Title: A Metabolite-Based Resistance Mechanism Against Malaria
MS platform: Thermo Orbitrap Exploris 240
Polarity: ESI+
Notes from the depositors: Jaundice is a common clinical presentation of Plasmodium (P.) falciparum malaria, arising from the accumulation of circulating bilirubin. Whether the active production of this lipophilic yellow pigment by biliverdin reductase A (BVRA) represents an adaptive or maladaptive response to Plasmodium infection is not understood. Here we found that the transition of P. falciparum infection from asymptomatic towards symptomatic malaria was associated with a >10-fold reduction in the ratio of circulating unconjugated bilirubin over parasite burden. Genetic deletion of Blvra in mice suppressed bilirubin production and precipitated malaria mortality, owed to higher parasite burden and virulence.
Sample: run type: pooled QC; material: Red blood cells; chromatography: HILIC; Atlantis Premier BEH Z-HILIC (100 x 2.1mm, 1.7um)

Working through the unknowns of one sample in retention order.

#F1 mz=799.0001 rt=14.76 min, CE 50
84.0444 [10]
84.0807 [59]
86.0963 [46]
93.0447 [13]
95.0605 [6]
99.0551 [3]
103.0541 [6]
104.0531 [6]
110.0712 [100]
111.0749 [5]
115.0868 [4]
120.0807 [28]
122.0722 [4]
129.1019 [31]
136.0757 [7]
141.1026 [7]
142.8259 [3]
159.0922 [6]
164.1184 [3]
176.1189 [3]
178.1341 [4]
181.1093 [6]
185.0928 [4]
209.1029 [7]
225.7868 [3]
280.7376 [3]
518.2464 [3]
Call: Low-mass fragments fit 141.1026 C7H13N2O+, 136.0757 C8H10NO+, 129.1019 C6H13N2O+, 120.0807 C8H10N+, 110.0712 C5H8N3+, 103.0541 C8H7+, 95.0605 C5H7N2+, 93.0447 C5H5N2+, 86.0963 C5H12N+, 84.0807 C5H10N+, 84.0444 C4H6NO+. Possible markers: 120.0807 (phenylalanine immonium), 110.0712 (histidine immonium), 86.0963 (leucine or isoleucine immonium). Formula: undetermined. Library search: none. The spectrum may be mixed.

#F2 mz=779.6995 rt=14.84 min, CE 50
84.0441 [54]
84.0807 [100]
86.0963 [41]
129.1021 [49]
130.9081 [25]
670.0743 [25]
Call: Low-mass fragments fit 129.1021 C6H13N2O+, 86.0963 C5H12N+, 84.0807 C5H10N+, 84.0441 C4H6NO+. Possible markers: 86.0963 (leucine or isoleucine immonium), 84.0807 (lysine or pipecolate immonium), 84.0441 (glutamate or glutamine fragment). Formula: undetermined. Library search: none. The spectrum may be mixed.

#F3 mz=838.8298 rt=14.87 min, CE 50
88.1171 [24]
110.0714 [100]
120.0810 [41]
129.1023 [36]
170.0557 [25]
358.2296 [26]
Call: Low-mass fragments fit 170.0557 C6H8N3O3+, 129.1023 C6H13N2O+, 120.0810 C8H10N+, 110.0714 C5H8N3+. Possible markers: 120.0810 (phenylalanine immonium), 110.0714 (histidine immonium). Formula: undetermined. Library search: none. The spectrum may be mixed.

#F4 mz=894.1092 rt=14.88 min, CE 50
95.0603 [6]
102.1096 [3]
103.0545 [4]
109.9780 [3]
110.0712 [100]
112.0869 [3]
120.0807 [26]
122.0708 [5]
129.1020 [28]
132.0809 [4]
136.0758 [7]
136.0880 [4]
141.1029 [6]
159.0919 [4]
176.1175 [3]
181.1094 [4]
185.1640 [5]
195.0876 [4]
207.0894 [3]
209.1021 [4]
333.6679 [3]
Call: Low-mass fragments fit 136.0758 C8H10NO+, 129.1020 C6H13N2O+, 122.0708 C6H8N3+, 120.0807 C8H10N+, 110.0712 C5H8N3+, 95.0603 C5H7N2+. Possible markers: 120.0807 (phenylalanine immonium), 110.0712 (histidine immonium). Formula: undetermined. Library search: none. The spectrum may be mixed.

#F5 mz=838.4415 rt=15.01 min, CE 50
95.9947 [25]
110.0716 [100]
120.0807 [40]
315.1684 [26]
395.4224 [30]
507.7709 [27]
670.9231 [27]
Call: Low-mass fragments fit 120.0807 C8H10N+, 110.0716 C5H8N3+. Possible markers: 120.0807 (phenylalanine immonium), 110.0716 (histidine immonium). Formula: undetermined. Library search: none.

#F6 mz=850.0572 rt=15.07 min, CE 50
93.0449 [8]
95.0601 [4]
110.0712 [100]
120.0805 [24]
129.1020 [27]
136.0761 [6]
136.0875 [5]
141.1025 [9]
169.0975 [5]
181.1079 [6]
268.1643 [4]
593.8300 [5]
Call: Low-mass fragments fit 169.0975 C8H13N2O2+, 141.1025 C7H13N2O+, 129.1020 C6H13N2O+, 120.0805 C8H10N+, 110.0712 C5H8N3+, 93.0449 C5H5N2+. Possible markers: 120.0805 (phenylalanine immonium), 110.0712 (histidine immonium). Formula: undetermined. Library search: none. The spectrum may be mixed.

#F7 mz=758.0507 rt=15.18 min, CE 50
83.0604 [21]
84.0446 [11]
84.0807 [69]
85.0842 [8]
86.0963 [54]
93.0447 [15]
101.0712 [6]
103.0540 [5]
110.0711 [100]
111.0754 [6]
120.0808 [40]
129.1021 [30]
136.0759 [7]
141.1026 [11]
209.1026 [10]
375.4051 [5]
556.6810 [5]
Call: Low-mass fragments fit 136.0759 C8H10NO+, 129.1021 C6H13N2O+, 120.0808 C8H10N+, 110.0711 C5H8N3+, 103.0540 C8H7+, 101.0712 C4H9N2O+, 93.0447 C5H5N2+, 86.0963 C5H12N+, 84.0807 C5H10N+, 84.0446 C4H6NO+, 83.0604 C4H7N2+. Possible markers: 120.0808 (phenylalanine immonium), 110.0711 (histidine immonium), 86.0963 (leucine or isoleucine immonium). Formula: undetermined. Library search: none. The spectrum may be mixed.

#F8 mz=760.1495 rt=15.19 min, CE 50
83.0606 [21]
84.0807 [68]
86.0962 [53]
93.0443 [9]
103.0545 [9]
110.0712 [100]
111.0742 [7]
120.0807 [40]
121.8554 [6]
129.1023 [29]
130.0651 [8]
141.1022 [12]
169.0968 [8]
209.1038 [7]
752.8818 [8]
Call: Low-mass fragments fit 169.0968 C8H13N2O2+, 141.1022 C7H13N2O+, 130.0651 C9H8N+, 129.1023 C6H13N2O+, 120.0807 C8H10N+, 110.0712 C5H8N3+, 103.0545 C8H7+, 93.0443 C5H5N2+, 86.0962 C5H12N+, 84.0807 C5H10N+, 83.0606 C4H7N2+. Possible markers: 120.0807 (phenylalanine immonium), 110.0712 (histidine immonium), 86.0962 (leucine or isoleucine immonium). Formula: undetermined. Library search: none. The spectrum may be mixed.

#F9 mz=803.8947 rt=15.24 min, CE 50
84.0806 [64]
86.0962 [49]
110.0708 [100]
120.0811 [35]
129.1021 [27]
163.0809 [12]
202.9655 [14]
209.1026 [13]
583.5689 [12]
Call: Low-mass fragments fit 129.1021 C6H13N2O+, 120.0811 C8H10N+, 110.0708 C5H8N3+, 86.0962 C5H12N+, 84.0806 C5H10N+. Possible markers: 120.0811 (phenylalanine immonium), 110.0708 (histidine immonium), 86.0962 (leucine or isoleucine immonium). Formula: undetermined. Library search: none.

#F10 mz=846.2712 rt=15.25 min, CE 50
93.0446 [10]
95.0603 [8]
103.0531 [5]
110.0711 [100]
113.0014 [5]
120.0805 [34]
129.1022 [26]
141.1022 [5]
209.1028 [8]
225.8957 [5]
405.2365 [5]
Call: Low-mass fragments fit 141.1022 C7H13N2O+, 129.1022 C6H13N2O+, 120.0805 C8H10N+, 110.0711 C5H8N3+, 95.0603 C5H7N2+, 93.0446 C5H5N2+. Possible markers: 120.0805 (phenylalanine immonium), 110.0711 (histidine immonium). Formula: undetermined. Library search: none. The spectrum may be mixed.

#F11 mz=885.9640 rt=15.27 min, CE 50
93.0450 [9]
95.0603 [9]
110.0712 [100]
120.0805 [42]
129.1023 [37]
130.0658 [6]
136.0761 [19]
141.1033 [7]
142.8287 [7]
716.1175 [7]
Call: Low-mass fragments fit 129.1023 C6H13N2O+, 120.0805 C8H10N+, 110.0712 C5H8N3+, 95.0603 C5H7N2+, 93.0450 C5H5N2+. Possible markers: 120.0805 (phenylalanine immonium), 110.0712 (histidine immonium). Formula: undetermined. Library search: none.

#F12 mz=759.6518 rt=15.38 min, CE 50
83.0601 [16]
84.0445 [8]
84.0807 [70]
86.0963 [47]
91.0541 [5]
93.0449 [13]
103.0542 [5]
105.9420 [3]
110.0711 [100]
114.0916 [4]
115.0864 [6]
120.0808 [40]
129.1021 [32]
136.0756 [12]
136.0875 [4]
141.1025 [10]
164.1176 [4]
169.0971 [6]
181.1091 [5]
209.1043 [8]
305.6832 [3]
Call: Low-mass fragments fit 169.0971 C8H13N2O2+, 141.1025 C7H13N2O+, 136.0756 C8H10NO+, 129.1021 C6H13N2O+, 120.0808 C8H10N+, 115.0864 C5H11N2O+, 110.0711 C5H8N3+, 103.0542 C8H7+, 93.0449 C5H5N2+, 86.0963 C5H12N+, 84.0807 C5H10N+, 84.0445 C4H6NO+, 83.0601 C4H7N2+. Possible markers: 120.0808 (phenylalanine immonium), 110.0711 (histidine immonium), 86.0963 (leucine or isoleucine immonium). Formula: undetermined. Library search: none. The spectrum may be mixed.

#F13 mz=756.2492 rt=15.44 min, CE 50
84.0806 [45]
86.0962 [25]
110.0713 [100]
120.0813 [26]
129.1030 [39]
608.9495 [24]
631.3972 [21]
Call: Low-mass fragments fit 110.0713 C5H8N3+, 86.0962 C5H12N+, 84.0806 C5H10N+. Possible markers: 110.0713 (histidine immonium), 86.0962 (leucine or isoleucine immonium), 84.0806 (lysine or pipecolate immonium). Formula: undetermined. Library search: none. The spectrum may be mixed.

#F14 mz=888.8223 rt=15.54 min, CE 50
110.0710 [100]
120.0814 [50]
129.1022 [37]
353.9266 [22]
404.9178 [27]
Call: Low-mass fragments fit 129.1022 C6H13N2O+, 110.0710 C5H8N3+. Possible markers: 110.0710 (histidine immonium). Formula: undetermined. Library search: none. The spectrum may be mixed.

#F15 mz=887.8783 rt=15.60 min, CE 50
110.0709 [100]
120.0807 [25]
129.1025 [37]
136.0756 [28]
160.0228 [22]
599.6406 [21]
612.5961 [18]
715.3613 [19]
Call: Low-mass fragments fit 136.0756 C8H10NO+, 129.1025 C6H13N2O+, 120.0807 C8H10N+, 110.0709 C5H8N3+. Possible markers: 136.0756 (tyrosine immonium), 120.0807 (phenylalanine immonium), 110.0709 (histidine immonium). Formula: undetermined. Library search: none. The spectrum may be mixed.

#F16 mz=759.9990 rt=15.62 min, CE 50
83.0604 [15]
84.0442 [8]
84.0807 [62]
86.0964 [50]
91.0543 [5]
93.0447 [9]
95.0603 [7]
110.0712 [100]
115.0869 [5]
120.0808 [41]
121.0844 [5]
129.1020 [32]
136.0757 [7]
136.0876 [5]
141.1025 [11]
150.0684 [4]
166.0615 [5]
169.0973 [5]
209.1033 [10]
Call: Low-mass fragments fit 169.0973 C8H13N2O2+, 141.1025 C7H13N2O+, 136.0757 C8H10NO+, 129.1020 C6H13N2O+, 120.0808 C8H10N+, 115.0869 C5H11N2O+, 110.0712 C5H8N3+, 95.0603 C5H7N2+, 93.0447 C5H5N2+, 86.0964 C5H12N+, 84.0807 C5H10N+, 84.0442 C4H6NO+, 83.0604 C4H7N2+. Possible markers: 120.0808 (phenylalanine immonium), 110.0712 (histidine immonium), 86.0964 (leucine or isoleucine immonium). Formula: undetermined. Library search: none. The spectrum may be mixed.

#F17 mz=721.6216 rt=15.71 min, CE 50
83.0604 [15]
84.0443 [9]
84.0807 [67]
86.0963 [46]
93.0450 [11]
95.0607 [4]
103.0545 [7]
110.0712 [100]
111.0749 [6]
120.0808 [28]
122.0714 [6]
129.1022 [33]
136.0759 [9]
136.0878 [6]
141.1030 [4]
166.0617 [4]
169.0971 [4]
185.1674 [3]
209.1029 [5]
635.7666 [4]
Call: Low-mass fragments fit 136.0759 C8H10NO+, 129.1022 C6H13N2O+, 122.0714 C6H8N3+, 120.0808 C8H10N+, 110.0712 C5H8N3+, 103.0545 C8H7+, 93.0450 C5H5N2+, 86.0963 C5H12N+, 84.0807 C5H10N+, 84.0443 C4H6NO+, 83.0604 C4H7N2+. Possible markers: 120.0808 (phenylalanine immonium), 110.0712 (histidine immonium), 86.0963 (leucine or isoleucine immonium). Formula: undetermined. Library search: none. The spectrum may be mixed.

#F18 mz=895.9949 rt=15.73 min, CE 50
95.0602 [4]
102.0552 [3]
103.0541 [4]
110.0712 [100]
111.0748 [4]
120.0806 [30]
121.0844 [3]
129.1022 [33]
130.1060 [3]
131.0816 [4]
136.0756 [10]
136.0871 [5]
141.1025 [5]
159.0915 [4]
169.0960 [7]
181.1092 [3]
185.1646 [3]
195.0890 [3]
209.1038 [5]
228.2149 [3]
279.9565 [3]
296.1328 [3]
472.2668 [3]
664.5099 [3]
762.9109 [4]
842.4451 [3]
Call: Low-mass fragments fit 136.0756 C8H10NO+, 129.1022 C6H13N2O+, 120.0806 C8H10N+, 110.0712 C5H8N3+. Possible markers: 120.0806 (phenylalanine immonium), 110.0712 (histidine immonium). Formula: undetermined. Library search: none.

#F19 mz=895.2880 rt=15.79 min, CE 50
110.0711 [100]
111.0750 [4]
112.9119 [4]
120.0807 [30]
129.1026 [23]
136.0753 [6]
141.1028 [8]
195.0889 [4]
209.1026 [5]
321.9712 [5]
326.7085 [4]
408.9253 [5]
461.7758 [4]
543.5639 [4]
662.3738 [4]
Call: Low-mass fragments fit 136.0753 C8H10NO+, 129.1026 C6H13N2O+, 120.0807 C8H10N+, 110.0711 C5H8N3+. Possible markers: 120.0807 (phenylalanine immonium), 110.0711 (histidine immonium). Formula: undetermined. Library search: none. The spectrum may be mixed.
